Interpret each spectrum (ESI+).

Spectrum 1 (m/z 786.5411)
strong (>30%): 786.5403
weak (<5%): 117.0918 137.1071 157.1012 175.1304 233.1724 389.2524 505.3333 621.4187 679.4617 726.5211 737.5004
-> Tentative composition C44H78NNaO7P+. Another ion of the same compound would help confirm this. It comes off at 9.5 min.

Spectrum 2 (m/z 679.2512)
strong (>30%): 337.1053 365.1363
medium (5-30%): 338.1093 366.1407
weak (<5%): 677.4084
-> Ranked ion formulas (unconfirmed): C40H39O10+ (score 0.11, explains 93%). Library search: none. It comes off at 9.7 min.

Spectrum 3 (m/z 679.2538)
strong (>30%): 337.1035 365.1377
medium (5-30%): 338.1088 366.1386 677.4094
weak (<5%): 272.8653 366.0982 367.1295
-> Ranked ion formulas (unconfirmed): C40H39O10+ (score 0.14, explains 87%). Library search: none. It comes off at 10.2 min.

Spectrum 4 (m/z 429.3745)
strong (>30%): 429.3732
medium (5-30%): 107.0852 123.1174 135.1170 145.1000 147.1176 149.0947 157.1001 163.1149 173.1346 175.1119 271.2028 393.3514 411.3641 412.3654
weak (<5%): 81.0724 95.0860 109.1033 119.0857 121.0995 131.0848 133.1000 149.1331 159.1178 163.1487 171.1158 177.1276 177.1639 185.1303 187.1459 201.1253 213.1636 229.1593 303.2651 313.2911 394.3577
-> Tentatively CCC(CCC(C)C1CCC2C3C(=O)C=C4CC(O)CCC4(C)C3CCC12C)C(C)C or a related isomer (C29H48O2, [M+H]+). Estimated probability 0.51. It comes off at 9.4 min.
Chance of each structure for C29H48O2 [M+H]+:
  CCC(CCC(C)C1CCC2C3C(=O)C=C4CC(O)CCC4(C)C3CCC12C)C(C)C (0.35)
  CCC(CCC(C)C1CCC2C3C(C=O)=C4CC(O)CCC4(C)C3CCC12C)C(C)C (0.07)
  Stigmastane-3,6-dione, CCC(CCC(C)C1CCC2C3CC(=O)C4CC(=O)CCC4(C)C3CCC12C)C(C)C (0.05)
  none of these (0.53)
Assigned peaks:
  95.0860 = C7H11+
  107.0852 = C8H11+
  109.1033 = C8H13+
  119.0857 = C9H11+
  121.0995 = C9H13+
  123.1174 = C9H15+
  131.0848 = C10H11+
  133.1000 = C10H13+
  135.1170 = C10H15+
  145.1000 = C11H13+
  147.1176 = C11H15+
  149.0947 = C10H13O+
  149.1331 = C11H17+
  157.1001 = C12H13+
  159.1178 = C12H15+
  163.1487 = C12H19+
  171.1158 = C13H15+
  173.1346 = C13H17+
  175.1119 = C12H15O+
  177.1276 = C12H17O+
  177.1639 = C13H21+
  213.1636 = C16H21+
  229.1593 = C16H21O+
  313.2911 = C23H37+
  393.3514 = C29H45+ loss of 2 H2O
  411.3641 = C29H47O+ loss of H2O
  429.3732 = C29H49O2+ precursor

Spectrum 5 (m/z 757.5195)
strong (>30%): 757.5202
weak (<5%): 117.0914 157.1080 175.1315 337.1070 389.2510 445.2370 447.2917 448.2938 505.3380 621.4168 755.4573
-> Tentative composition C42H75N2NaO6P+. Another ion of the same compound would help confirm this. Estimated probability 0.74. It comes off at 9.4 min.
Assigned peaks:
  117.0914 = C6H13O2+
  175.1315 = C9H19O3+
  757.5202 = C42H75N2NaO6P+ precursor

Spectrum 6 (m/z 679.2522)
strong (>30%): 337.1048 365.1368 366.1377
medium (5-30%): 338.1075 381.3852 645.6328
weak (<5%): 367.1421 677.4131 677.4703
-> Ranked ion formulas (unconfirmed): C38H40NaO10+ (score 0.16, explains 69%); C40H39O10+ (score 0.15, explains 69%). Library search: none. It comes off at 9.2 min.

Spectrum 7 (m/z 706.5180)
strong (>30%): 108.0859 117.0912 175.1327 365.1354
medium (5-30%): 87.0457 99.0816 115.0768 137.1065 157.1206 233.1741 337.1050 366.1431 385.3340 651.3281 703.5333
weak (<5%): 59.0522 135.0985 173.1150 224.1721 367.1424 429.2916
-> Tentative composition C41H73NO6P+. Another ion of the same compound would help confirm this. It comes off at 9.2 min.

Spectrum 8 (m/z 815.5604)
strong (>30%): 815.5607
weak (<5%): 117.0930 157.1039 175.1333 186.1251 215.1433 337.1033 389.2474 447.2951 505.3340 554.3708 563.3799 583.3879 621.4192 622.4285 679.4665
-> Tentative composition C46H81NaO8P+. Another ion of the same compound would help confirm this. Estimated probability 0.73. It comes off at 9.8 min.
Assigned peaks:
  117.0930 = C6H13O2+
  175.1333 = C9H19O3+
  563.3799 = C31H57NaO5P+
  583.3879 = C34H57NaO4P+
  815.5607 = C46H81NaO8P+ precursor

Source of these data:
Organism: Homo sapiens
Instrument: maXis
Preparation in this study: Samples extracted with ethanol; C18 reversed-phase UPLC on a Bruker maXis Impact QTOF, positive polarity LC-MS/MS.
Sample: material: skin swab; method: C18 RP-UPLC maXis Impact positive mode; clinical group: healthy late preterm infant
